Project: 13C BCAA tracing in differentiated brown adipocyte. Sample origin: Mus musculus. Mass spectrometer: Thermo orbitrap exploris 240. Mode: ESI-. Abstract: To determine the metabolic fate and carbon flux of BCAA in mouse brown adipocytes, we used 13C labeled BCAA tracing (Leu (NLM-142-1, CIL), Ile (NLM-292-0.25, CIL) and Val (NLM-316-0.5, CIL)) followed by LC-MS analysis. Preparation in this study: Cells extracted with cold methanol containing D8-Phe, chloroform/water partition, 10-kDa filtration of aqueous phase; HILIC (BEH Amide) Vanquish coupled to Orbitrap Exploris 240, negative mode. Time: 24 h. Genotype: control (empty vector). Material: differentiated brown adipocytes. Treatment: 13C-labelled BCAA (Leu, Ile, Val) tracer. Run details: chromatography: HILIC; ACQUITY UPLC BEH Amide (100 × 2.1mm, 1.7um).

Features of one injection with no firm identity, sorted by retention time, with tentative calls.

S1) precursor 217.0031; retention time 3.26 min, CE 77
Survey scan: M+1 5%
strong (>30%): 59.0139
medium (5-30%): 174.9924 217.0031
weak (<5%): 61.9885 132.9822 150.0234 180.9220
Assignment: Losses from the precursor: C2H2O to 174.9924. Low-mass fragments fit 59.0139 C2H3O2-. Formula candidates: C4H11O6P2- (43% of fragment height). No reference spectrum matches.

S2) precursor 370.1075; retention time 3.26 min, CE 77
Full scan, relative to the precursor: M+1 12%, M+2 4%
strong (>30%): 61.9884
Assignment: Best ion formula, uncertain: C15H20N3O6S-. A better scan would help confirm this. Estimated probability 0.76.

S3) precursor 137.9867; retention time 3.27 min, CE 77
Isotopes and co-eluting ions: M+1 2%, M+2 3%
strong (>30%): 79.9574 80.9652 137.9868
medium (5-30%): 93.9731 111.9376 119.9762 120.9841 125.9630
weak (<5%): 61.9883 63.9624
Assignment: [M-H]- of C2H5NO4S; best candidate, uncertain: 2-nitrosoethanesulfonic acid, O=NCCS(=O)(=O)O. Class: Organic sulfonic acids and derivatives. Estimated probability 0.52.
Assigned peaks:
80.9652 HO3S- loss of C2H3NO
119.9762 C2H2NO3S- loss of H2O
137.9868 C2H4NO4S- (precursor)
Structure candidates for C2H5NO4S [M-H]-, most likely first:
52% 2-nitrosoethanesulfonic acid, O=NCCS(=O)(=O)O
48% something else

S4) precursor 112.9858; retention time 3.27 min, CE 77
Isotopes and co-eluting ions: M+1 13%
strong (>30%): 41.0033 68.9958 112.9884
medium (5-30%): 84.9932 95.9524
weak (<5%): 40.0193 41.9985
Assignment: Losses from the precursor: CO2 to 68.9958. Low-mass fragments fit 41.0033 C2HO-. No formula scored well. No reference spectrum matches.

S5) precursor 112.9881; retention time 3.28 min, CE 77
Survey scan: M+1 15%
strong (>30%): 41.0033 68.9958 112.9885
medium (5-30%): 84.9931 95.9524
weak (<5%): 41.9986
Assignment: Losses from the precursor: CO to 84.9931. Low-mass fragments fit 41.0033 C2HO-. No formula scored well. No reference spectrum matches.

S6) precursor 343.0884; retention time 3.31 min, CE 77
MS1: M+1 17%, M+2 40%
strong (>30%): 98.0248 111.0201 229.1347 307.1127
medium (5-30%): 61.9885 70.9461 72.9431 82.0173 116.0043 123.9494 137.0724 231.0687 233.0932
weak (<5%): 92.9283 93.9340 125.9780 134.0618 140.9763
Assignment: [M+Cl]- of C15H20N2O3S, probably benzylpenilloic acid, CC1(C)SC(CNC(=O)Cc2ccccc2)NC1C(=O)O. Another ion of the same compound would help confirm this. Estimated probability 0.71.
Assigned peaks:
98.0248 C4H4NO2-
111.0201 C4H3N2O2-
134.0618 C8H8NO-
137.0724 C7H9N2O-
229.1347 C14H17N2O- loss of CH3ClO2S
231.0687 C13H12ClN2- loss of C2H8O3S
233.0932 C12H13N2O3- loss of C3H7ClS
307.1127 C15H19N2O3S- loss of HCl

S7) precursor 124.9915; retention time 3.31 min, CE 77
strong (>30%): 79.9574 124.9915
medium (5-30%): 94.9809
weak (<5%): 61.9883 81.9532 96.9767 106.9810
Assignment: [M-H]- of C2H6O4S, probably Isethionic acid, O=S(=O)(O)CCO. Class: Organic sulfonic acids and derivatives. Estimated probability 0.89.
Assigned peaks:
94.9809 CH3O3S- loss of CH2O
106.9810 C2H3O3S- loss of H2O
124.9915 C2H5O4S- (precursor)
Structure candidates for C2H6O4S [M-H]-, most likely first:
89% Isethionic acid, O=S(=O)(O)CCO
11% something else

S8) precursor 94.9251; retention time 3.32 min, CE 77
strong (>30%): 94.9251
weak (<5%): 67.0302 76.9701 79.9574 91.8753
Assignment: Reads as inorganic or metal-containing ion. A better scan would help confirm this. Estimated probability 0.78.

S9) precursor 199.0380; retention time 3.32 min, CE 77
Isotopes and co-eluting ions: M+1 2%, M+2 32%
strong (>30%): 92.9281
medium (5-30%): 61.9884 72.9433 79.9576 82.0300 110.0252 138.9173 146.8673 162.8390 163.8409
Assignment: Reads as inorganic or metal-containing ion. Estimated probability 0.80.

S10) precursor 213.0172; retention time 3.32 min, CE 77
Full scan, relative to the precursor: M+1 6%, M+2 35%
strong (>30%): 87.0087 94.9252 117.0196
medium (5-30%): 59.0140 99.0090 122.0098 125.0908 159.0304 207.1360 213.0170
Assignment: Best ion formula, uncertain: C6H10ClO6-. Estimated probability 0.74.
Assigned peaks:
59.0140 C2H3O2- loss of C4H7ClO4
87.0087 C3H3O3- loss of C3H7ClO3
99.0090 C4H3O3- loss of C2H7ClO3
117.0196 C4H5O4- loss of C2H5ClO2
159.0304 C6H7O5- loss of H3ClO
213.0170 C6H10ClO6- (precursor)
Structure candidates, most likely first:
27% 1-chloro-1,2,4,5,6-pentahydroxyhexan-3-one, O=C(C(O)C(O)Cl)C(O)C(O)CO as [M-H]-
13% Glucosone, O=CC(=O)C(O)C(O)C(O)CO as [M+Cl]-
5% 4-chloro-6-(hydroxymethyl)oxane-2,3,4,5-tetrol, OCC1OC(O)C(O)C(O)(Cl)C1O as [M-H]-
55% something else

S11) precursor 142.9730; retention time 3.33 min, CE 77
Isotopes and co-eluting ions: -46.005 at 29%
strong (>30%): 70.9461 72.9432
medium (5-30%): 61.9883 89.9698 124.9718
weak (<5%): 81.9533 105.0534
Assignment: Reads as inorganic or metal-containing ion. Estimated probability 0.80.

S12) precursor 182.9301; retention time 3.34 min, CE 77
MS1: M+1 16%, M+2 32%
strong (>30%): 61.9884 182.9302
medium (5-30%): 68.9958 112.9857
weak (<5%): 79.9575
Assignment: Reads as inorganic or metal-containing ion. A better scan would help confirm this. Estimated probability 0.78.

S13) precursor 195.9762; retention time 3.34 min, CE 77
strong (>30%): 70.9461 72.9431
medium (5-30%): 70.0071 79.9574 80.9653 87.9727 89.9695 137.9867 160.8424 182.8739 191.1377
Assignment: Reads as inorganic or metal-containing ion. Estimated probability 0.80.

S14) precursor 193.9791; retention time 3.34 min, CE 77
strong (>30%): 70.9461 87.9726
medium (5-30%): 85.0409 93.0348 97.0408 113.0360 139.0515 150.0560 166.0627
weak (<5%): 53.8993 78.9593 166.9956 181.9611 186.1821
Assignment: No formula scored well. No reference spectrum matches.

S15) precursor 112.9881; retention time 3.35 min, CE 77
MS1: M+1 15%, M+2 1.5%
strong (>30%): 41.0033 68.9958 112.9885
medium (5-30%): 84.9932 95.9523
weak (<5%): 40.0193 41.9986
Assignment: C4HO4-; most likely C4H2O4 as [M-H]-. No structure assigned. Estimated probability 0.99.
Assigned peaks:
41.0033 C2HO- loss of C2O3
84.9932 C3HO3- loss of CO
112.9885 C4HO4- (precursor)
Structure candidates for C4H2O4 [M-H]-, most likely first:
12% 1,4-dioxine-2,3-dione, O=c1occoc1=O
9% O=C1C=C(O)OC1=O (in silico)
9% 4-hydroxyfuran-2,3-dione, O=C1OC=C(O)C1=O
70% something else

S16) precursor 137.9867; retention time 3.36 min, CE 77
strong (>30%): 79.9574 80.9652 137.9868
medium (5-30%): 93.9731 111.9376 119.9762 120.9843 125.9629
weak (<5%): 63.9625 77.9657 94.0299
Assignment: [M-H]- of C2H5NO4S; best candidate, uncertain: 2-nitrosoethanesulfonic acid, O=NCCS(=O)(=O)O. Class: Organic sulfonic acids and derivatives. Estimated probability 0.52.
Assigned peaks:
80.9652 HO3S- loss of C2H3NO
119.9762 C2H2NO3S- loss of H2O
137.9868 C2H4NO4S- (precursor)
Structure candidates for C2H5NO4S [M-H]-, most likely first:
52% 2-nitrosoethanesulfonic acid, O=NCCS(=O)(=O)O
48% something else

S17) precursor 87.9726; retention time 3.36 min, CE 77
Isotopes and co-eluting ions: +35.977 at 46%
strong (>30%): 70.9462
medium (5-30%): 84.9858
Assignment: Reads as inorganic or metal-containing ion. A better scan would help confirm this. Estimated probability 0.78.

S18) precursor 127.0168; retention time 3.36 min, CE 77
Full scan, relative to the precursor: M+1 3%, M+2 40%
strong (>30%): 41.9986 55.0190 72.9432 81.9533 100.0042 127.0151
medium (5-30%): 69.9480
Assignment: C4H3N2O3-; most likely C4H4N2O3 as [M-H]-. No structure assigned. Estimated probability 0.74.
Assigned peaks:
41.9986 CNO- loss of C3H3NO2
55.0190 C3H3O- loss of CN2O2
100.0042 C3H2NO3- loss of HCN
127.0151 C4H3N2O3- (precursor)

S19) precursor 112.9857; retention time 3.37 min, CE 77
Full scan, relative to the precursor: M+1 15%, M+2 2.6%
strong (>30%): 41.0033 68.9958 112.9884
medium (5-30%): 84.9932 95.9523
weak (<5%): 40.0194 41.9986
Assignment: Losses from the precursor: CO2 to 68.9958. Low-mass fragments fit 41.0033 C2HO-. No formula scored well. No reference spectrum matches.

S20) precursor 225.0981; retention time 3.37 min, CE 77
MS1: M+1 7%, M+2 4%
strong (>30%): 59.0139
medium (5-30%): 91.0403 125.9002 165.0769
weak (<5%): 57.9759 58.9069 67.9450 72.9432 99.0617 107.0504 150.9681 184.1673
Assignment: C8H17O7-; most likely C6H14O5 as [M+CH3COO]-. No structure assigned. Estimated probability 0.86.
Assigned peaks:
59.0139 C2H3O2- loss of C6H14O5
91.0403 C3H7O3- loss of C5H10O4
107.0504 C7H7O- loss of CH10O6
165.0769 C6H13O5- loss of C2H4O2
Structure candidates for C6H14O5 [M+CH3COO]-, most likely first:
44% Diglycerol, OCC(O)COCC(O)CO
8% 2-(2,3-dihydroxypropoxy)propane-1,3-diol, OCC(O)COC(CO)CO
3% 2-(1,3-dihydroxypropan-2-yloxy)propane-1,3-diol, OCC(CO)OC(CO)CO
45% something else

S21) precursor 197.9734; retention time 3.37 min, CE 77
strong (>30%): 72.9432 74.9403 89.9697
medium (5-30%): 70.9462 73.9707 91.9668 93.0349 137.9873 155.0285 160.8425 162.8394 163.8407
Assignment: Reads as inorganic or metal-containing ion. Estimated probability 0.80.

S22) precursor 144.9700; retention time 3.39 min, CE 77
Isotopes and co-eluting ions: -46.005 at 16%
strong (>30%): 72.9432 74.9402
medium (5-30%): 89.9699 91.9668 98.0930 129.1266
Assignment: Reads as inorganic or metal-containing ion. Estimated probability 0.80.

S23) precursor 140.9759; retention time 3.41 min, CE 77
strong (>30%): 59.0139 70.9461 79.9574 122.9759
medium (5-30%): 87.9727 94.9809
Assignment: Reads as inorganic or metal-containing ion. Estimated probability 0.80.

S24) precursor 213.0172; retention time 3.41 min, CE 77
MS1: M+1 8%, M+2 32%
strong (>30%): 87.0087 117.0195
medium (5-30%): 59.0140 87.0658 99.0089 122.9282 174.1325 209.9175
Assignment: Best ion formula, uncertain: C6H10ClO6-. Estimated probability 0.85.
Assigned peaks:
59.0140 C2H3O2- loss of C4H7ClO4
87.0087 C3H3O3- loss of C3H7ClO3
99.0089 C4H3O3- loss of C2H7ClO3
117.0195 C4H5O4- loss of C2H5ClO2
Structure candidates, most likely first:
30% Glucosone, O=CC(=O)C(O)C(O)C(O)CO as [M+Cl]-
5% 1-chloro-1,2,4,5,6-pentahydroxyhexan-3-one, O=C(C(O)C(O)Cl)C(O)C(O)CO as [M-H]-
3% O=CC(OCl)C(O)C(O)C(O)CO as [M-H]-
62% something else

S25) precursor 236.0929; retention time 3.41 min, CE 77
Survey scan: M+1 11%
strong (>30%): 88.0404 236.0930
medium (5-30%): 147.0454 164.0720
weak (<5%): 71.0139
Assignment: Likely N-lactoyl-phenylalanine, CC(O)C(=O)NC(Cc1ccccc1)C(=O)O or a close isomer (C12H15NO4, [M-H]-). Estimated probability 0.73.
Assigned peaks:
88.0404 C3H6NO2- loss of C9H8O2
147.0454 C9H7O2- loss of C3H7NO2
164.0720 C9H10NO2- loss of C3H4O2
236.0930 C12H14NO4- (precursor)
Structure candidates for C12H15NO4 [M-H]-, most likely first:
47% N-lactoyl-phenylalanine, CC(O)C(=O)NC(Cc1ccccc1)C(=O)O
11% 1-carboxyethylphenylalanine, CC(NC(Cc1ccccc1)C(=O)O)C(=O)O
3% 2-[(2-methoxyacetyl)amino]-3-phenylpropanoic acid, COCC(=O)NC(Cc1ccccc1)C(=O)O
39% something else
